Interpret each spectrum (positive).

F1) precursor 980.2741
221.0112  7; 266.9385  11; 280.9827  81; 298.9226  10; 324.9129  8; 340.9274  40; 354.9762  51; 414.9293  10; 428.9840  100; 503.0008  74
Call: Likely siloxane background ion. A better scan would help confirm this. Estimated probability 0.93. Elutes at 24.4 min.

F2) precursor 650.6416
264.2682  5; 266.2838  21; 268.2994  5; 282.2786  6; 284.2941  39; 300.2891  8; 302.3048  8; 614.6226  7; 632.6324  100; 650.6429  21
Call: A weak lead: Cer 42:1;O2, C42H83NO3, [M+H]+. Estimated probability 0.67. Elutes at 24.6 min.
Peak assignments: 264.2682 C18H34N+ | 266.2838 C18H36N+ | 268.2994 C18H38N+ | 282.2786 C18H36NO+ | 284.2941 C18H38NO+ | 300.2891 C18H38NO2+ | 302.3048 C18H40NO2+ | 614.6226 C42H80NO+ (2 H2O lost) | 632.6324 C42H82NO2+ (H2O lost) | 650.6429 C42H84NO3+ precursor

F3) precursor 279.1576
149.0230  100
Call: C16H23O4+; most likely C16H22O4 as [M+H]+. No structure assigned. Class: Benzene and substituted derivatives. Estimated probability 0.77. Elutes at 24.4 min.
Ranked candidates for C16H22O4 [M+H]+: Dibutyl phthalate, CCCCOC(=O)c1ccccc1C(=O)OCCCC: 0.27 | Diisobutyl phthalate, CC(C)COC(=O)c1ccccc1C(=O)OCC(C)C: 0.06 | Octyl hydrogen phthalate, CCCCCCCCOC(=O)c1ccccc1C(=O)O: 0.05 | other: 0.62
Peak assignments: 149.0230 C8H5O3+ (C8H18O lost)

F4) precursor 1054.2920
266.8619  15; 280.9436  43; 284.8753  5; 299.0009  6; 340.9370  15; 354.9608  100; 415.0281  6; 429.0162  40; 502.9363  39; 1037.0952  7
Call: Likely siloxane background ion. A better scan would help confirm this. Estimated probability 0.93. Elutes at 25.0 min.

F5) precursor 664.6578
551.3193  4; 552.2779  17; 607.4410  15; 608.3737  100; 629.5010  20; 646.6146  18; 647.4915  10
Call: Best ion formula, uncertain: C43H86NO3+. A better scan would help confirm this. Much of the strong signal is not assigned to this ion. Elutes at 25.4 min.

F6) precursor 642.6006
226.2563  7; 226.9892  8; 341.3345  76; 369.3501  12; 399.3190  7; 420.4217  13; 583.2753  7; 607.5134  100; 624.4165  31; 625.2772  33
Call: Best ion formula, uncertain: C39H80NO5+. Elutes at 24.9 min.

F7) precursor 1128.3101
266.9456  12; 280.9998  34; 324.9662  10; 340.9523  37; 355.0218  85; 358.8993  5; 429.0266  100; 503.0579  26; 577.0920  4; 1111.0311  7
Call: Likely siloxane background ion. A better scan would help confirm this. Estimated probability 0.93. Elutes at 25.3 min.

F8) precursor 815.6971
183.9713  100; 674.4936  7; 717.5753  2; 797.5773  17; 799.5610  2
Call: Best ion formula, uncertain: C47H96N2O6P+. Much of the strong signal is not assigned to this ion. Elutes at 24.6 min.

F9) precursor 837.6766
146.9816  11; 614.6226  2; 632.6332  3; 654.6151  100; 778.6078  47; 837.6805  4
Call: Probably SM 42:1;O2, C47H95N2O6P, as [M+Na]+. Estimated probability 0.83. Elutes at 24.1 min.
Peak assignments: 146.9816 C2H5NaO4P+ | 778.6078 C44H86NNaO6P+ (C3H9N lost) | 837.6805 C47H95N2NaO6P+ precursor

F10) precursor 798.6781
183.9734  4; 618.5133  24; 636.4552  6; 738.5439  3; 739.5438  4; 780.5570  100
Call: Best ion formula, uncertain: C47H92NO8+. A better scan would help confirm this. Much of the strong signal is not assigned to this ion. Elutes at 23.8 min.

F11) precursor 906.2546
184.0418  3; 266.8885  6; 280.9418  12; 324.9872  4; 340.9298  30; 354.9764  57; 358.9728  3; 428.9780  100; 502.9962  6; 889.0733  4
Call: Likely siloxane background ion. A better scan would help confirm this. Estimated probability 0.93. Elutes at 24.0 min.

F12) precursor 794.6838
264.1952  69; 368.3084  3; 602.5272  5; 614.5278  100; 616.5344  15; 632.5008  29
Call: The ion is C48H92NO7+. A better scan would help confirm this. Much of the strong signal is not assigned to this ion. Elutes at 24.2 min.

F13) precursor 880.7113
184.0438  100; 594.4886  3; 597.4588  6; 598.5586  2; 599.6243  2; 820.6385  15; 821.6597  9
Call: Best ion formula, uncertain: C52H99NO7P+. A better scan would help confirm this. Elutes at 24.6 min.

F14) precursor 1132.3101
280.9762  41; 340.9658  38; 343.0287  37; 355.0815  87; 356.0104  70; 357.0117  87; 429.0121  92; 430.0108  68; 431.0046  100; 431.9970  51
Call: Likely siloxane background ion. A better scan would help confirm this. Estimated probability 0.93. Elutes at 25.3 min.

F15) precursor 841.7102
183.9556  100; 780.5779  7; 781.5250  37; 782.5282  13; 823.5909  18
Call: Best ion formula, uncertain: C49H98N2O6P+. A better scan would help confirm this. Elutes at 24.1 min.

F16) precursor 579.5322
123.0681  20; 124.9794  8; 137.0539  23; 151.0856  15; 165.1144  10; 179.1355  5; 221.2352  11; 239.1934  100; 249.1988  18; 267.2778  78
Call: The ion is C37H71O4+. A better scan would help confirm this. Elutes at 23.9 min.

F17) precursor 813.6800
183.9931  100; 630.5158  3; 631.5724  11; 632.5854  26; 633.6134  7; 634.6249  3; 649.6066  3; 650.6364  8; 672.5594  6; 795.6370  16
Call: Best ion formula, uncertain: C47H94N2O6P+. A better scan would help confirm this. Elutes at 24.0 min.

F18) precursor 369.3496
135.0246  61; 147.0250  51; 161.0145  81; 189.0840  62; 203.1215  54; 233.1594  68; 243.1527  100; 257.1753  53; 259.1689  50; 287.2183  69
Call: The ion is C27H45+. A better scan would help confirm this. Much of the strong signal is not assigned to this ion. Elutes at 25.6 min.

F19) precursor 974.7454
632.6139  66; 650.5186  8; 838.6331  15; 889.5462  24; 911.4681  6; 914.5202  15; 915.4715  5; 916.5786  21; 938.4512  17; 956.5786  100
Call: The ion is C54H104NO13+. A better scan would help confirm this. Much of the strong signal is not assigned to this ion. Elutes at 23.8 min.

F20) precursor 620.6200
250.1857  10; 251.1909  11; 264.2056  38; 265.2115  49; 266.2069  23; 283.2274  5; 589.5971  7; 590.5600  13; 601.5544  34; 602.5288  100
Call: Best ion formula, uncertain: C41H80NO2+. The selected precursor is its M+2 isotope peak. Elutes at 24.8 min.

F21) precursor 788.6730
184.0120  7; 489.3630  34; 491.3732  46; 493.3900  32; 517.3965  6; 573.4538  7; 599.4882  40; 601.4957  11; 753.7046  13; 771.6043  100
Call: The ion is C49H90NO6+. A better scan would help confirm this. Much of the strong signal is not assigned to this ion. Elutes at 25.4 min.

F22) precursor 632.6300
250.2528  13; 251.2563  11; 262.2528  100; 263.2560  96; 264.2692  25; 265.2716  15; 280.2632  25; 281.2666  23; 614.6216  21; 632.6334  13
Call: Probably Cer 42:1;O2, C42H83NO3, as [M+H-H2O]+. A better scan would help confirm this. Estimated probability 0.77. Elutes at 24.4 min.
Peak assignments: 250.2528 C17H32N+ | 262.2528 C18H32N+ | 264.2692 C18H34N+ | 280.2632 C18H34NO+ | 614.6216 C42H80NO+ (H2O lost) | 632.6334 C42H82NO2+ precursor

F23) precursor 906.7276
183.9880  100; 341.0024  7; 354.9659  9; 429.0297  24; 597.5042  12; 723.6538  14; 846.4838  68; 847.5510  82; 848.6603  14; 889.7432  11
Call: Best ion formula, uncertain: C54H101NO7P+. A better scan would help confirm this. Elutes at 24.5 min.

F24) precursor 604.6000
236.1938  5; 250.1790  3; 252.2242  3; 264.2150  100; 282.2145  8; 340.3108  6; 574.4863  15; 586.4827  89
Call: The ion is C40H78NO2+. A better scan would help confirm this. Much of the strong signal is not assigned to this ion. Elutes at 24.2 min.

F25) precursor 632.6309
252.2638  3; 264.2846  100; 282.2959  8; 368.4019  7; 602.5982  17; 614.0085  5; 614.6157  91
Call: The ion is C42H82NO2+. A better scan would help confirm this. Elutes at 25.1 min.

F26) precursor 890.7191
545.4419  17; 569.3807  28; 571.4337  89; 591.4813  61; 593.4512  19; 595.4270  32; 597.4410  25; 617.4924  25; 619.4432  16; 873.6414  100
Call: Best ion formula, uncertain: C57H96NO6+. Class: Glycerolipids. Estimated probability 0.83. Elutes at 25.6 min.
Peak assignments: 545.4419 C34H59NO4+• | 569.3807 C35H53O6+ | 571.4337 C36H59O5+ | 591.4813 C36H65NO5+• | 617.4924 C42H65O3+

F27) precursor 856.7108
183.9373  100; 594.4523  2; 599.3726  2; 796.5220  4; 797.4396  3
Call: Best ion formula, uncertain: C50H99NO7P+. A better scan would help confirm this. Much of the strong signal is not assigned to this ion. Elutes at 24.8 min.

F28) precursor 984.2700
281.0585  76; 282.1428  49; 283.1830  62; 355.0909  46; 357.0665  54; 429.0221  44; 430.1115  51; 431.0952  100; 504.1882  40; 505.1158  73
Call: Likely siloxane background ion. A better scan would help confirm this. Estimated probability 0.93. Elutes at 24.4 min.

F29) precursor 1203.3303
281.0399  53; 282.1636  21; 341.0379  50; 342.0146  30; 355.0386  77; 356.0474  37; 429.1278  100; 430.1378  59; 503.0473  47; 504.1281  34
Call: Likely siloxane background ion. A better scan would help confirm this. Estimated probability 0.93. Elutes at 25.6 min.

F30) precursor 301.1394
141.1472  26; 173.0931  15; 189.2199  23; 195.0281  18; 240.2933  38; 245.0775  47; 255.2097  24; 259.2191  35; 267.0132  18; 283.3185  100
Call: Best ion formula, uncertain: C16H22NaO4+. A better scan would help confirm this. Elutes at 24.9 min.

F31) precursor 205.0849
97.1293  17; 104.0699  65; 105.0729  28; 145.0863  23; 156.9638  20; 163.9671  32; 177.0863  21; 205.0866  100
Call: Best ion formula, uncertain: C12H13O3+. A better scan would help confirm this. Elutes at 24.8 min.

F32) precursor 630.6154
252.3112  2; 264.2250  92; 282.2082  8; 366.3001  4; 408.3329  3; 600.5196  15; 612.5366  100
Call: The ion is C42H80NO2+. A better scan would help confirm this. Much of the strong signal is not assigned to this ion. Elutes at 24.2 min.

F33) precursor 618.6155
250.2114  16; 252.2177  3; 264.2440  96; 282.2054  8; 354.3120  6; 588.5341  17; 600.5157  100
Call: The ion is C41H80NO2+. A better scan would help confirm this. Much of the strong signal is not assigned to this ion. Elutes at 24.7 min.

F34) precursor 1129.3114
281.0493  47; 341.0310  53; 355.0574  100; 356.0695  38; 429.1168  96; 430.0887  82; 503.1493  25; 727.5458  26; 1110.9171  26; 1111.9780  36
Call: Likely siloxane background ion. A better scan would help confirm this. Estimated probability 0.93. Elutes at 25.4 min.

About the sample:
Species: Homo sapiens
Acquired on: LTQ Velos ETD
Method: LC-MS/MS lipidomics positive mode
Material: blood plasma
Clinical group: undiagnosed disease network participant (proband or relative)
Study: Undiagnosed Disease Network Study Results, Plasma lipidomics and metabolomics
